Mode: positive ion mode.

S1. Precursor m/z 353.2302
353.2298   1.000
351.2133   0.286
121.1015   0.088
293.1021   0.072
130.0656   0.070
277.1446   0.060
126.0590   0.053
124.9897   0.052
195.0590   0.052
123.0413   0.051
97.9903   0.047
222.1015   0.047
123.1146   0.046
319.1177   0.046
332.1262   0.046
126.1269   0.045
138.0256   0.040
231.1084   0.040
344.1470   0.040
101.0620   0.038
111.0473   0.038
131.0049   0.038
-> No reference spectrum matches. No formula scored well. Small ions: 130.0656 C9H8N+, 121.1015 C9H13+. Commonly read as 130.0656 (indole methylene), though other structures fit. Eluted at 3.3 min.

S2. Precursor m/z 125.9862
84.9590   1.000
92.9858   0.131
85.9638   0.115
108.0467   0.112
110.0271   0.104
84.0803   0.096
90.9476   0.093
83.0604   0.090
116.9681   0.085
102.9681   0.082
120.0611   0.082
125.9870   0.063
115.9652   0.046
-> Reads as inorganic or metal-containing ion. Eluted at 3.4 min.

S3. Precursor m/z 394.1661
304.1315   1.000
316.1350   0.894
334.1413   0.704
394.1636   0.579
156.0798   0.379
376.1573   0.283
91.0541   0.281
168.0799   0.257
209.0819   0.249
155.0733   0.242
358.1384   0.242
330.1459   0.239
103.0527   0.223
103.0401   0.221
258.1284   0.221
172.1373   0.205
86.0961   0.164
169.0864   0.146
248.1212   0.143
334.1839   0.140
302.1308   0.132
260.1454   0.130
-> Ion formula probably C23H24NO5+. Eluted at 3.3 min.
Annotated peaks: 86.0961: C5H12N+; 91.0541: C7H7+; 103.0401: C4H7O3+; 155.0733: C11H9N+•; 169.0864: C9H13O3+; 209.0819: C11H13O4+; 248.1212: C18H16O+•; 258.1284: C19H16N+; 260.1454: C19H18N+; 302.1308: C21H18O2+•; 304.1315: C17H20O5+•; 316.1350: C21H18NO2+ (C2H6O3 lost); 330.1459: C19H22O5+•; 376.1573: C23H22NO4+ (H2O lost); 394.1636: C23H24NO5+ precursor

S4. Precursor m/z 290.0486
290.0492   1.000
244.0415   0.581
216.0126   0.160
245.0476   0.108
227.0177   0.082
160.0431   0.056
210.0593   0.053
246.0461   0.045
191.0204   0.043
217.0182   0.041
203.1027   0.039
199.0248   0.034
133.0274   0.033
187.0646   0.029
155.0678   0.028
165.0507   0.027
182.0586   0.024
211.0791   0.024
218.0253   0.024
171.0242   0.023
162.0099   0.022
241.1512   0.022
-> Ion formula probably C14H12NO4S+. A better scan would help confirm this. Eluted at 3.2 min.

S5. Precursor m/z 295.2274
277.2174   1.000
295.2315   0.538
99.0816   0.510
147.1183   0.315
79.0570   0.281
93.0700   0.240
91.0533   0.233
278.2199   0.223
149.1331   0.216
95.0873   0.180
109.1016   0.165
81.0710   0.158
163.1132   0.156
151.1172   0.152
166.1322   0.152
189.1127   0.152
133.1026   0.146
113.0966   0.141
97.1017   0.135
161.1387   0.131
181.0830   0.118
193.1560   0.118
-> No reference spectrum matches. No formula scored well. Precursor loses H2O to 277.2174. Small ions: 149.1331 C11H17+, 113.0966 C7H13O+, 109.1016 C8H13+, 99.0816 C6H11O+, 97.1017 C7H13+, 93.0700 C7H9+, 81.0710 C6H9+. Eluted at 3.2 min.

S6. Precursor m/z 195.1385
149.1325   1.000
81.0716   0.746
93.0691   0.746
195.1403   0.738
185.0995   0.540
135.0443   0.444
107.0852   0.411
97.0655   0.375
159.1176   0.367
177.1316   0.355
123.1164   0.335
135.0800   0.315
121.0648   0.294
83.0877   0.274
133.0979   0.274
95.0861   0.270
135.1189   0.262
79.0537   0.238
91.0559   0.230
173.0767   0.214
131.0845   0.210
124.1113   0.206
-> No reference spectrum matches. No formula scored well. Precursor loses 2 H2O to 159.1176, CH2O2 to 149.1325. Small ions: 149.1325 C11H17+, 123.1164 C9H15+, 107.0852 C8H11+, 97.0655 C6H9O+, 95.0861 C7H11+, 79.0537 C6H7+. Eluted at 3.3 min.

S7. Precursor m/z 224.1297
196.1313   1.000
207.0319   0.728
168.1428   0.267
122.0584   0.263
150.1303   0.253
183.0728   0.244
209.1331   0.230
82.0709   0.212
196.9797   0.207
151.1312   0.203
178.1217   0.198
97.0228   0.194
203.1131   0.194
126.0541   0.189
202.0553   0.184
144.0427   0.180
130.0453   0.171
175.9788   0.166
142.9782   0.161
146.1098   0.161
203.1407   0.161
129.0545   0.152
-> Ion formula C12H18NO3+; adduct and structure open. A better scan would help confirm this. Much of the strong signal is not assigned to this ion. Eluted at 3.4 min.

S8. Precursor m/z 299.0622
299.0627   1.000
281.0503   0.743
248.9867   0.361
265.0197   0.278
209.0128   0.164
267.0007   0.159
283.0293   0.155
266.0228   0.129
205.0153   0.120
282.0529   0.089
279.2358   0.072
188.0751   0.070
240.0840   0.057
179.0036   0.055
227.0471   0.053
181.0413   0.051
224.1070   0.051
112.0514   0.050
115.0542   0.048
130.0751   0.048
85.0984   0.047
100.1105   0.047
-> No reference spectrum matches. No formula scored well. Precursor loses H2O to 281.0503. Small ions: 115.0542 C9H7+. Eluted at 3.4 min.

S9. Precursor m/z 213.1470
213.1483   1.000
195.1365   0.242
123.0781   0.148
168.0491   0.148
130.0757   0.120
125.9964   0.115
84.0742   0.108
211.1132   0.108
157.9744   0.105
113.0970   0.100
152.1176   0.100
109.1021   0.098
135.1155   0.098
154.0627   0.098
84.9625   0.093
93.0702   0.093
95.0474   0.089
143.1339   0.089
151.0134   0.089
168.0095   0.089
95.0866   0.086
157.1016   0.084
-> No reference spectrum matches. No formula scored well. Precursor loses H2O to 195.1365. Small ions: 93.0702 C7H9+. Eluted at 3.2 min.

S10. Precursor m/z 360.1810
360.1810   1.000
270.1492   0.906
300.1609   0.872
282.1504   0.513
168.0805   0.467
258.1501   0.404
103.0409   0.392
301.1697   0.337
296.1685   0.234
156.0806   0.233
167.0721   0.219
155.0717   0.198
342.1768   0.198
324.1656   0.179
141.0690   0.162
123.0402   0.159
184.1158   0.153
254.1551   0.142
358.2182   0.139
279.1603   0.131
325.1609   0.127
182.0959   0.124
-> Likely formula C20H25NO5 ([M+H]+, ion C20H26NO5+). Eluted at 3.3 min.
Annotated peaks: 103.0409: C7H5N+•; 156.0806: C11H10N+; 168.0805: C12H10N+; 182.0959: C13H12N+; 254.1551: C17H20NO+; 258.1501: C16H20NO2+; 270.1492: C17H20NO2+ (C3H6O3 lost); 279.1603: C16H23O4+ (C4H3NO lost); 282.1504: C18H20NO2+ (C2H6O3 lost); 300.1609: C18H22NO3+ (C2H4O2 lost); 301.1697: C18H23NO3+•; 360.1810: C20H26NO5+ precursor

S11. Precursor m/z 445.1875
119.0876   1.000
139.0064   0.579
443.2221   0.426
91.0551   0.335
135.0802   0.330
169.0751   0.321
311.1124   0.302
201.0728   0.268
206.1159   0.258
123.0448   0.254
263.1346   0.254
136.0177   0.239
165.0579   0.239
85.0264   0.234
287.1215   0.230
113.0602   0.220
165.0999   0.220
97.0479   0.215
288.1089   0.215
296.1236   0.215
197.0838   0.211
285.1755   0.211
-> Ion formula probably C22H30NaO8+. A better scan would help confirm this. Much of the strong signal is not assigned to this ion. Eluted at 3.4 min.

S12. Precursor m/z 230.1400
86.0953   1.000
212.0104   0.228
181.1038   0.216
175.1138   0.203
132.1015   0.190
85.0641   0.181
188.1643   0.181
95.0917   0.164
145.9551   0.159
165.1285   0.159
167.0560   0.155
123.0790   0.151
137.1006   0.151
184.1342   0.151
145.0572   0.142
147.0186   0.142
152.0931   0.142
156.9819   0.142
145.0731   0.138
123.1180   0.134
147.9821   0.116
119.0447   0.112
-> Ion formula probably C11H20NO4+. This spectrum alone may not be enough to confirm it. Much of the strong signal is not assigned to this ion. Eluted at 3.3 min.

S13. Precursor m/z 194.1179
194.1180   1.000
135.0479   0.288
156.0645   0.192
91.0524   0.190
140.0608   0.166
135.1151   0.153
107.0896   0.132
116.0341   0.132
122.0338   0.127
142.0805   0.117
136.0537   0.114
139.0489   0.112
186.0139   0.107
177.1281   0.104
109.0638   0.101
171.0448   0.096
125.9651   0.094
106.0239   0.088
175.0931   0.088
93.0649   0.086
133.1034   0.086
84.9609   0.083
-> Ion formula probably C11H16NO2+. Much of the strong signal is not assigned to this ion. Eluted at 3.4 min.

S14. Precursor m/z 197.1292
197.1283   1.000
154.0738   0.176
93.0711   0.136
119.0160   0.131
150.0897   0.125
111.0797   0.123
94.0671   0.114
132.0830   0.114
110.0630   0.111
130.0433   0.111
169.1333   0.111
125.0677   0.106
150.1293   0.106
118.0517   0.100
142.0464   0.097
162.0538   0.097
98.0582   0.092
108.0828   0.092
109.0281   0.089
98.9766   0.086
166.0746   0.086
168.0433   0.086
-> Ion formula probably C10H17N2O2+. Eluted at 3.4 min.

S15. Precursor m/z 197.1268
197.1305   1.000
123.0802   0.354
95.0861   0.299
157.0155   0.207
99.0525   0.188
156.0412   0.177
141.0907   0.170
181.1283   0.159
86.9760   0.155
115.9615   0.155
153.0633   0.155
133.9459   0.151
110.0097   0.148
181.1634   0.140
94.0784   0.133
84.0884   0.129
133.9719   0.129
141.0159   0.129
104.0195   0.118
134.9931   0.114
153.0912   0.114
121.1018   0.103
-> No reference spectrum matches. No formula scored well. Eluted at 3.4 min.

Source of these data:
Species: Eggerthella lenta
Mass spectrometer: maXis
Preparation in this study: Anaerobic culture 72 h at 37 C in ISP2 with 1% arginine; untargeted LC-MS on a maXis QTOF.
Strain: 28B
Method: maXis
Medium: ISP2 with 1% arginine
Setting: anaerobic, 37 C
Time: 72 h
Title: UCSF E lenta cultures of 30 isolates
Keywords: culture
Repository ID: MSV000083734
